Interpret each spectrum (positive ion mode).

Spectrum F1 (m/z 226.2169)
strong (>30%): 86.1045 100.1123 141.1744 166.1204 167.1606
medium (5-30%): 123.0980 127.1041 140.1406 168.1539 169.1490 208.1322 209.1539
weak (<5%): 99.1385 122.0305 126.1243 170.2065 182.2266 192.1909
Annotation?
Tentative composition C14H28NO+. A better scan would help confirm this. Retention 1569 s.

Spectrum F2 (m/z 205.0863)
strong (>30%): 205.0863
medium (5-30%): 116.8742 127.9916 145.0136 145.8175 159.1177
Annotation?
Tentative composition C12H13O3+. Retention 1570 s.

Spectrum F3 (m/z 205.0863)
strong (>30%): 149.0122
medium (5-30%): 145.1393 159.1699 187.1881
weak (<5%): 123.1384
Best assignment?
Tentative composition C12H13O3+. A better scan would help confirm this. Much of the strong signal is not assigned to this ion. Retention 1570 s.

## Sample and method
Mass spectrometer: LTQ Velos ETD
Sample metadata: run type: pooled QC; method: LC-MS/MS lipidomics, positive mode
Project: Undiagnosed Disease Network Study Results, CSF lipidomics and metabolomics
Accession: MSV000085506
